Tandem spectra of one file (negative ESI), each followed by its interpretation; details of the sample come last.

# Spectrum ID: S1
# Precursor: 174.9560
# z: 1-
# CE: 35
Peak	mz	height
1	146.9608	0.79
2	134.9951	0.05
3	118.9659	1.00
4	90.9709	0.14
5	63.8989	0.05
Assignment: Probably not a sample metabolite as such: calcium adduct ion, CaC3H3O6-. Observed at 13.5 min.

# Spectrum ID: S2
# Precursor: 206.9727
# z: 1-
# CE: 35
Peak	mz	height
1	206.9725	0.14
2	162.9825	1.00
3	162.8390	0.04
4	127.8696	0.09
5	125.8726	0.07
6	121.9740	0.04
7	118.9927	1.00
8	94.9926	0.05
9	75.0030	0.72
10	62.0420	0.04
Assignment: Likely inorganic or metal-containing ion. This scan alone may not settle the call. Observed at 13.5 min.

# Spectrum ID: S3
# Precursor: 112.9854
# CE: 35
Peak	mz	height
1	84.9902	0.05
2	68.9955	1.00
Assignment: [M-H]- of C2HF3O2, probably Trifluoroacetic acid, O=C(O)C(F)(F)F. Class: Carboxylic acids and derivatives. This scan alone may not settle the call. Observed at 13.5 min.
Peak assignments: 68.9955: CF3- loss of CO2; 84.9902: CF3O- loss of CO
Chance of each structure for C2HF3O2 [M-H]-: Trifluoroacetic acid, O=C(O)C(F)(F)F: 77%; something else: 23%

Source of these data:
Source: Vibrio cholerae
MS platform: Thermo Fusion Orbitrap
Sample: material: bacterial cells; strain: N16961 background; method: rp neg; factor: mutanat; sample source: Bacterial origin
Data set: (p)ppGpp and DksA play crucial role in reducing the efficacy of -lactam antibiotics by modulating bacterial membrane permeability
